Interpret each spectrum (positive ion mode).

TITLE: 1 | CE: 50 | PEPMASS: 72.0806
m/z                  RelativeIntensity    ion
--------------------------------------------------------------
72.081               1.000                C4H10N+ (precursor)
55.054               0.963                C4H7+
57.057               0.136
53.038               0.022
$$$$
Composition C4H10N+; not identified further. May be an in-source fragment. It comes off at 330 s.

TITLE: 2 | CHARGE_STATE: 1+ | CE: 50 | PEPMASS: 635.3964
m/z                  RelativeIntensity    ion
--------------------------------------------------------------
159.113              1.000                C7H15N2O2+
72.081               0.610                C4H10N+
187.108              0.280                C8H15N2O3+
86.096               0.250                C5H12N+
173.128              0.199                C8H17N2O2+
87.055               0.129                C3H7N2O+
114.091              0.118                C6H12NO+
70.065               0.107                C4H8N+
132.102              0.055                C6H14NO2+
201.124              0.049                C9H17N2O3+
183.149              0.036
184.153              0.025
231.170              0.023
136.076              0.022
$$$$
Likely formula C14H27N3O5 ([2M+H]+, ion C28H55N6O10+). This ion alone may not settle the call. It comes off at 329 s.

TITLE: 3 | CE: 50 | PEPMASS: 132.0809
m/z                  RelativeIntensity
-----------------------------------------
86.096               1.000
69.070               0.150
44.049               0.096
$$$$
Tentative composition C9H10N+. May be an in-source fragment. Much of the strong signal is not assigned to this ion. The spectrum may be mixed. It comes off at 329 s.

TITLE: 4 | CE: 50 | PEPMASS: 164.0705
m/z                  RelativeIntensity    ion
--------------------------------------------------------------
164.070              1.000                C9H10NO2+ (precursor)
154.050              0.037
120.080              0.028                C8H10N+
136.076              0.019                C8H10NO+
136.039              0.012                C7H6NO2+
110.060              0.007                C6H8NO+
118.065              0.007                C8H8N+
108.044              0.006                C6H6NO+
$$$$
Composition C9H10NO2+; not identified further. Likely class: Pyridines and derivatives. It comes off at 329 s.
Chance of each structure for C9H9NO2 [M+H]+: 2-cyclopropylpyridine-4-carboxylic acid, O=C(O)c1ccnc(C2CC2)c1: 0.19; something else: 0.81

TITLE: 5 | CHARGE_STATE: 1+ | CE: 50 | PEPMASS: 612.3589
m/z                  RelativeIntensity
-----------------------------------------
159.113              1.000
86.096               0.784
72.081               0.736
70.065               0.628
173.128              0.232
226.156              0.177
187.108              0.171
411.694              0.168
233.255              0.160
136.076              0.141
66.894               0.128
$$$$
By mass alone: 173.128 C8H17N2O2+, 86.096 C5H12N+, 72.081 C4H10N+, 70.065 C4H8N+. Possible markers: 86.096 (leucine or isoleucine immonium), 70.065 (proline immonium). It comes off at 330 s.

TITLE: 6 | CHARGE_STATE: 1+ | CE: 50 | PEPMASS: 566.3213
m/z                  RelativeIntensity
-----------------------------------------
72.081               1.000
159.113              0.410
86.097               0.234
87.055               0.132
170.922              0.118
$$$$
Candidate ion formulas, none certain: C32H44N3O6+ (88% of fragment height). By mass alone: 159.113 C7H15N2O2+, 87.055 C3H7N2O+, 86.097 C5H12N+, 72.081 C4H10N+. Possible markers: 86.097 (leucine or isoleucine immonium). It comes off at 328 s.

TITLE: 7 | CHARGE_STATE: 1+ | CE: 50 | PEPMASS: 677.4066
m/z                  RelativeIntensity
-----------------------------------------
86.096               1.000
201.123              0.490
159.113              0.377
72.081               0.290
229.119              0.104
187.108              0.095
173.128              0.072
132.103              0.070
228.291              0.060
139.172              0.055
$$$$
Candidate ion formulas, none certain: C29H61N2O15+ (77% of fragment height); C40H58N2O5P+ (77% of fragment height). By mass alone: 173.128 C8H17N2O2+, 159.113 C7H15N2O2+, 86.096 C5H12N+, 72.081 C4H10N+. Possible markers: 86.096 (leucine or isoleucine immonium). It comes off at 329 s.

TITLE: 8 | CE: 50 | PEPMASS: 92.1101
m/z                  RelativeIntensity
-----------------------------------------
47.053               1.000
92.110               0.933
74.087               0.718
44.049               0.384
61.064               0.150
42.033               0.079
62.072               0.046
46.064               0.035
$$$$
Losses from the precursor: C2H7N to 47.053. It comes off at 328 s.

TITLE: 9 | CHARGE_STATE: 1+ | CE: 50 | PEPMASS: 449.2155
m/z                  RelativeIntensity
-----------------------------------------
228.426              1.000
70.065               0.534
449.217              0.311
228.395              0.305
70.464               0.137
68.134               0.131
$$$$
Tentative composition C20H34KN4O5+. This ion alone may not settle the call. Much of the strong signal is not assigned to this ion. It comes off at 329 s.

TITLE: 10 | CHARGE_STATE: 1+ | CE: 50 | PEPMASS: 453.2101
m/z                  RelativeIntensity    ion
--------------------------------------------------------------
453.213              1.000                C19H34KN4O6+ (precursor)
409.187              0.542
354.143              0.398                C14H25KN3O5+
257.190              0.259
$$$$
Likely formula C19H34N4O6 ([M+K]+, ion C19H34KN4O6+). This ion alone may not settle the call. It comes off at 330 s.

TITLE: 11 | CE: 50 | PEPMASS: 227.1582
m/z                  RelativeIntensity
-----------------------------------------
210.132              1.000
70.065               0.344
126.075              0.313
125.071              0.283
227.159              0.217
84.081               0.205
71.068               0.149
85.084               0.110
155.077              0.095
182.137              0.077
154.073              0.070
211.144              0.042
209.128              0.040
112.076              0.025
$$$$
Composition C11H20N3O2+; not identified further. The selected precursor is its M+1 isotope peak. It comes off at 328 s.

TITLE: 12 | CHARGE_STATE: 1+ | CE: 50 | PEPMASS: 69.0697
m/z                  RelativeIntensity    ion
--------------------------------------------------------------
41.038               1.000                C3H5+
69.070               0.200                C5H9+ (precursor)
42.034               0.035
$$$$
Tentative composition C5H9+. It comes off at 329 s.
Chance of each structure for C5H10O [M+H-H2O]+: 2-methyl-3-buten-2-ol, C=CC(C)(C)O: 0.11; PRENOL, CC(C)=CCO: 0.04; something else: 0.85

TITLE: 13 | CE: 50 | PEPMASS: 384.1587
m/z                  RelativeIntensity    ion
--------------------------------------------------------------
120.081              1.000                C8H10N+
207.113              0.569                C11H15N2O2+
60.044               0.184                C2H6NO+
162.091              0.171                C10H12NO+
144.081              0.164                C10H10N+
87.055               0.161                C3H7N2O+
104.053              0.066                C4H10NS+
110.071              0.058                C5H8N3+
56.050               0.050                C3H6N+
61.011               0.043                C2H5S+
105.070              0.037
133.032              0.032
103.055              0.030
70.065               0.027
$$$$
[M+H]+ of C17H25N3O5S; probably Ser-Phe-Met, CSCCC(NC(=O)C(Cc1ccccc1)NC(=O)C(N)CO)C(=O)O or a near isomer. Likely class: Polypeptides. It comes off at 329 s.
Chance of each structure for C17H25N3O5S [M+H]+: Ser-Phe-Met, CSCCC(NC(=O)C(Cc1ccccc1)NC(=O)C(N)CO)C(=O)O: 0.72; Phe-Ser-Met, CSCCC(NC(=O)C(CO)NC(=O)C(N)Cc1ccccc1)C(=O)O: 0.07; something else: 0.21

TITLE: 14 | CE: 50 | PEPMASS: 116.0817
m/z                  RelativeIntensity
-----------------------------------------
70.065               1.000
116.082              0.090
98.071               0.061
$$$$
Likely formula C4H9N3O ([M+H]+, ion C4H10N3O+). The spectrum may be mixed. It comes off at 328 s.

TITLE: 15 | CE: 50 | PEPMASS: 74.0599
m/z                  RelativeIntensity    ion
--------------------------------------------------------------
74.060               1.000                C3H8NO+ (precursor)
56.049               0.781                C3H6N+
57.033               0.402                C3H5O+
44.049               0.172                C2H6N+
42.033               0.035                C2H4N+
53.207               0.035
$$$$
Likely formula C3H7NO ([M+H]+, ion C3H8NO+). It comes off at 328 s.
Chance of each structure for C3H7NO [M+H]+: Aminoacetone, CC(=O)CN: 0.12; Propanamide, CCC(N)=O: 0.04; something else: 0.84

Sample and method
MS platform: Thermo Orbitrap Exploris 240
Run type: pooled QC
Sample metadata: material: Bacterial cells
Title: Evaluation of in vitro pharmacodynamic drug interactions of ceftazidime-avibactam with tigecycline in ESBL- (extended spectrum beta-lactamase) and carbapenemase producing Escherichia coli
